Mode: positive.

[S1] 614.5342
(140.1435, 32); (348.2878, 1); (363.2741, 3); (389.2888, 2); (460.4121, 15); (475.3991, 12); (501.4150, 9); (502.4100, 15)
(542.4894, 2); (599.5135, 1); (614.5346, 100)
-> Likely inorganic or metal-containing ion. This scan alone may not settle the call. Estimated probability 0.78. Eluted at 18.5 min.

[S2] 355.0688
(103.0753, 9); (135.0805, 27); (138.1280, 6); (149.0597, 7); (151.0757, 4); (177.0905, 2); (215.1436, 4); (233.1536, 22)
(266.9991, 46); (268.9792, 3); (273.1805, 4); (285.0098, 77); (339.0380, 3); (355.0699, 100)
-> Likely siloxane background ion. Estimated probability 0.95. Eluted at 20.4 min.

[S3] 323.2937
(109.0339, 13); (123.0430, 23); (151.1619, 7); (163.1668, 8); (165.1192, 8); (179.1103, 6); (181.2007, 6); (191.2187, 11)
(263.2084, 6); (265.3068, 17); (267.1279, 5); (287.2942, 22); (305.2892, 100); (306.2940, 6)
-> Best ion formula, uncertain: C21H39O2+. Some main peaks are unassigned, so the spectrum may be mixed. Eluted at 21.2 min.

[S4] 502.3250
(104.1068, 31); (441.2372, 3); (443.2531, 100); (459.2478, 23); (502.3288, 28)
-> Probably LPC O-16:1, C24H50NO6P, as [M+Na]+. Estimated probability 0.83. Eluted at 21.0 min.
Peaks: 104.1068 C5H14NO+; 443.2531 C21H41NaO6P+ (loss of C3H9N); 502.3288 precursor

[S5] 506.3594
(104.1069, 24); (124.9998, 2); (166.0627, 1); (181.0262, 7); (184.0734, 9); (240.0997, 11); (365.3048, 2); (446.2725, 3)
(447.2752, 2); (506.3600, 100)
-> C26H53NO6P+; most likely C26H52NO6P as [M+H]+. No structure assigned. Class: Glycerophospholipids. Estimated probability 0.98. Eluted at 21.5 min.
Peaks: 104.1069 C5H14NO+; 124.9998 C2H6O4P+; 181.0262 C5H10O5P+; 184.0734 C5H15NO4P+; 240.0997 C8H19NO5P+; 365.3048 C23H41O3+ (loss of C3H12NO3P); 506.3600 precursor

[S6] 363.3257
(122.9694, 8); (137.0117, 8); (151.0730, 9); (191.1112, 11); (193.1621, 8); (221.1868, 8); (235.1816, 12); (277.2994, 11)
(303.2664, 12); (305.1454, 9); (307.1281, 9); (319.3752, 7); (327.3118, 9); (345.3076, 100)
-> Best ion formula, uncertain: C24H43O2+. This scan alone may not settle the call. Some main peaks are unassigned, so the spectrum may be mixed. Eluted at 20.6 min.

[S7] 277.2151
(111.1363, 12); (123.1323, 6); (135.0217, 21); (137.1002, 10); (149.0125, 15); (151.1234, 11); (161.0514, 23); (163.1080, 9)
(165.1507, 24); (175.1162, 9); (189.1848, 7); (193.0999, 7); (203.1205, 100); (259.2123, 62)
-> The ion is C18H29O2+. This scan alone may not settle the call. Some main peaks are unassigned, so the spectrum may be mixed. Eluted at 21.5 min.

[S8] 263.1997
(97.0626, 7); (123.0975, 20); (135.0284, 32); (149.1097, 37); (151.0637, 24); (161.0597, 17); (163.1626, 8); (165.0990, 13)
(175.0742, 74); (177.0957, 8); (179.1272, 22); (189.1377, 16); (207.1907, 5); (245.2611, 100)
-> The ion is C17H27O2+. This scan alone may not settle the call. Some main peaks are unassigned, so the spectrum may be mixed. Eluted at 19.2 min.

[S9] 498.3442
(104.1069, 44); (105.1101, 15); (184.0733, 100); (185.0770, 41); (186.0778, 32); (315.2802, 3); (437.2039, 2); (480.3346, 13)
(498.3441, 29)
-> Best ion formula, uncertain: C24H51NO7P+. What was isolated is the M+2 isotope of that ion. Estimated probability 0.64. Eluted at 19.1 min.

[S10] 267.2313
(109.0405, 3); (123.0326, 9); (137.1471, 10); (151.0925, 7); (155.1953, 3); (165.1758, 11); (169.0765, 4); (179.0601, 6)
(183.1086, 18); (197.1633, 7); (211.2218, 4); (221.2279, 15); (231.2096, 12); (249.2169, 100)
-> Best ion formula, uncertain: C17H31O2+. Eluted at 20.1 min.

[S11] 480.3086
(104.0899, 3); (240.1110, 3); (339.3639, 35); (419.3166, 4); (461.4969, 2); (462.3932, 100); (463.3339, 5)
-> The ion is C23H47NO7P+. This scan alone may not settle the call. Some main peaks are unassigned, so the spectrum may be mixed. Eluted at 20.5 min.

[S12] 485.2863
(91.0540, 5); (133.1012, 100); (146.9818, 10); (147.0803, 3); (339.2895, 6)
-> Tentatively CCCc1ccc(C2OC(C(O)CO)C3OC(c4ccc(CCC)cc4)OC(CCC)C3O2)cc1 (C29H40O6, [M+H]+). Estimated probability 0.60. Eluted at 20.2 min.
Peaks: 91.0540 C7H7+; 133.1012 C10H13+
Possible structures for C29H40O6 [M+H]+ (probability): CCCc1ccc(C2OC(C(O)CO)C3OC(c4ccc(CCC)cc4)OC(CCC)C3O2)cc1 0.60; other 0.40

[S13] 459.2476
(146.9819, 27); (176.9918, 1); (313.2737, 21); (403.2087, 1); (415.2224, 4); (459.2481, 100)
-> Tentatively C=COP(=O)(O)OCC(O)COC(=O)CCCCCCCCCCCCCCC or a related isomer (C21H41O7P, [M+Na]+). Estimated probability 0.51. Eluted at 18.8 min.
Peaks: 146.9819 C2H5NaO4P+; 313.2737 C19H37O3+ (loss of C2H4NaO4P); 415.2224 C19H37NaO6P+ (loss of C2H4O); 459.2481 precursor
Possible structures for C21H41O7P [M+Na]+ (probability): C=COP(=O)(O)OCC(O)COC(=O)CCCCCCCCCCCCCCC 0.25; CCCCCCCCCCCCCCCC(=O)OCC(O)COP1(=O)OCCO1 (in silico) 0.10; other 0.65

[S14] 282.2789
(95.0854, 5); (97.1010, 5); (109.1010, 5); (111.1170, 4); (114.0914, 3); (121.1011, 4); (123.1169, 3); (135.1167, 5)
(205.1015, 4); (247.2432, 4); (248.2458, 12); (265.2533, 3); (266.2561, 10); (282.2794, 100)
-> The ion is C18H36NO+. Estimated probability 0.91. Eluted at 20.6 min.
Peaks: 95.0854 C7H11+ (loss of C11H25NO); 97.1010 C7H13+ (loss of C11H23NO); 109.1010 C8H13+ (loss of C10H23NO); 111.1170 C8H15+ (loss of C10H21NO); 114.0914 C6H12NO+ (loss of C12H24); 121.1011 C9H13+ (loss of C9H23NO); 123.1169 C9H15+ (loss of C9H21NO); 135.1167 C10H15+ (loss of C8H21NO); 247.2432 C18H31+ (loss of H2O + NH3); 265.2533 C18H33O+ (loss of NH3); 282.2794 precursor

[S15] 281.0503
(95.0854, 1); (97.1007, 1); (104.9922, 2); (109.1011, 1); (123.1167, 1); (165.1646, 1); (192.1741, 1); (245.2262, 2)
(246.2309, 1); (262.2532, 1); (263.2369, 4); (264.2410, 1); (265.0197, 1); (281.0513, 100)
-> No annotation. Eluted at 20.4 min.

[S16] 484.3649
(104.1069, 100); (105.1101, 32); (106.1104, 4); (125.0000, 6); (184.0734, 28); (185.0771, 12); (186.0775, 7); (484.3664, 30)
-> Probably LPC O-16:0, C24H52NO6P, as [M+H]+. What was isolated is the M+2 isotope of that ion. Estimated probability 0.77. Eluted at 21.1 min.

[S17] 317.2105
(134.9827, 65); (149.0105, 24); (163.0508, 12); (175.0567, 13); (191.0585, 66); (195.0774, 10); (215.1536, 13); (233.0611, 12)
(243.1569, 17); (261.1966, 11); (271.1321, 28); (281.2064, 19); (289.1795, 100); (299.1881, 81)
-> Best ion formula, uncertain: C20H29O3+. Eluted at 20.1 min.

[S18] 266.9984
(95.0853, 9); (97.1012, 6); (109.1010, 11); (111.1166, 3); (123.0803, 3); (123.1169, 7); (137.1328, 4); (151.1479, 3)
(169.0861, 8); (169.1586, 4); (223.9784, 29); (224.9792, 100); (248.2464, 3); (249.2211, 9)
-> Unassigned. Eluted at 21.4 min.

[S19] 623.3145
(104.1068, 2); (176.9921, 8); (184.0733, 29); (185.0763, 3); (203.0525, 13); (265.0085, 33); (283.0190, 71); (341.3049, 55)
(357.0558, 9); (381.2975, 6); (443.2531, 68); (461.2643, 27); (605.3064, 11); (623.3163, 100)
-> Neutral losses: H2O to 605.3064, C6H10O5 to 461.2643, C6H12O6 to 443.2531. Eluted at 20.0 min.

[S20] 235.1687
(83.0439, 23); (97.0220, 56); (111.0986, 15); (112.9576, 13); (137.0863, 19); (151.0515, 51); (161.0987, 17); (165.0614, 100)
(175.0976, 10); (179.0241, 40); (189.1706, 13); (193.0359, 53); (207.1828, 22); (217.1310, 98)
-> The ion is C15H23O2+. This scan alone may not settle the call. Some main peaks are unassigned, so the spectrum may be mixed. Eluted at 18.2 min.

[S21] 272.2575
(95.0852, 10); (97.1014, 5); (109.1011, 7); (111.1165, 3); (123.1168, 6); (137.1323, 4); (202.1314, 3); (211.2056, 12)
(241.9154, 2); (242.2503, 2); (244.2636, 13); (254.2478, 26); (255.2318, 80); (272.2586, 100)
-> Tentatively Myristoyl Ethanolamide, CCCCCCCCCCCCCC(=O)NCCO or a related isomer (C16H33NO2, [M+H]+). Estimated probability 0.62. Eluted at 18.1 min.
Peaks: 95.0852 C7H11+ (loss of C9H23NO2); 97.1014 C7H13+ (loss of C9H21NO2); 109.1011 C8H13+ (loss of C8H21NO2); 123.1168 C9H15+ (loss of C7H19NO2); 137.1323 C10H17+ (loss of C6H17NO2); 211.2056 C14H27O+ (loss of C2H7NO); 244.2636 C15H34NO+ (loss of CO); 254.2478 C16H32NO+ (loss of H2O); 255.2318 C16H31O2+ (loss of NH3); 272.2586 precursor
Possible structures for C16H33NO2 [M+H]+ (probability): Myristoyl Ethanolamide, CCCCCCCCCCCCCC(=O)NCCO 0.62; N-(3-hydroxypropyl)tridecanamide, CCCCCCCCCCCCC(=O)NCCCO 0.08; other 0.30

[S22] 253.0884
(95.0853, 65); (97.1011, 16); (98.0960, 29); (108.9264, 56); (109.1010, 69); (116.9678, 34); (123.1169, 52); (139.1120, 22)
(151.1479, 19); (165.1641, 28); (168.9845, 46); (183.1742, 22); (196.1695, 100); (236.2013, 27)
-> Low-mass fragments fit 139.1120 C9H15O+, 123.1169 C9H15+, 109.1010 C8H13+, 97.1011 C7H13+, 95.0853 C7H11+. Eluted at 20.2 min.

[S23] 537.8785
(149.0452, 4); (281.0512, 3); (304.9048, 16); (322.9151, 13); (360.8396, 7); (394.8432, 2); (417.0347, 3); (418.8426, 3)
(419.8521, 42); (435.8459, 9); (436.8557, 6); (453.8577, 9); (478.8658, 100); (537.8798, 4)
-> Likely inorganic or metal-containing ion. Estimated probability 0.80. Eluted at 18.3 min.

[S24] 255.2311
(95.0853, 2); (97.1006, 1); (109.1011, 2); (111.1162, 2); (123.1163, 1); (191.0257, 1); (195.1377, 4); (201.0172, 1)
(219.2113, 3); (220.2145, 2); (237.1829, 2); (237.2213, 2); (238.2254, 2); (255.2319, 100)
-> C16H31O2+; most likely C16H30O2 as [M+H]+. No structure assigned. Eluted at 21.5 min.

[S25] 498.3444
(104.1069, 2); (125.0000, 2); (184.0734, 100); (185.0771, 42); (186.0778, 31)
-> Best ion formula, uncertain: C24H51NO7P+. What was isolated is the M+2 isotope of that ion. Estimated probability 0.85. Eluted at 18.2 min.

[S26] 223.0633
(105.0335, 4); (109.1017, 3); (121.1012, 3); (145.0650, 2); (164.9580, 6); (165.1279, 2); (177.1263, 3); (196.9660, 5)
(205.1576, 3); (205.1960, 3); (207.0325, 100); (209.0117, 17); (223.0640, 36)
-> Likely siloxane background ion. Estimated probability 0.95. Eluted at 21.4 min.

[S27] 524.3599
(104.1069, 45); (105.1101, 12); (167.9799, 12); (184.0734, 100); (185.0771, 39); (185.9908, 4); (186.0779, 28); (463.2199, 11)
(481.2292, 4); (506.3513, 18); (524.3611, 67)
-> The ion is C26H53NO7P+. Class: Glycerophospholipids. What was isolated is the M+2 isotope of that ion. Estimated probability 0.91. Eluted at 19.9 min.

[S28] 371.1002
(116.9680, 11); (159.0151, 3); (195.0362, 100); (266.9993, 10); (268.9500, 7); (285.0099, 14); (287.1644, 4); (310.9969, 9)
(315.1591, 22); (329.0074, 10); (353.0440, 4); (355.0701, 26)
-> Likely siloxane background ion. Estimated probability 0.95. Eluted at 20.5 min.

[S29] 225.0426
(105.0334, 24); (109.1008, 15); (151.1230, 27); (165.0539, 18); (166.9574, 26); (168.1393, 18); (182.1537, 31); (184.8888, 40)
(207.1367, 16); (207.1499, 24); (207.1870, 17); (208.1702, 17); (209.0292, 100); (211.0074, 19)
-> Unknown. Eluted at 21.3 min.

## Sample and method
Organism or sample type: Homo sapiens
MS platform: LTQ Orbitrap Velos
Material: Calu-3 2B4 cells
Time: 0 hours
Method: lipidomics, positive mode
Treatment: icMERS-CoV infection
Dataset: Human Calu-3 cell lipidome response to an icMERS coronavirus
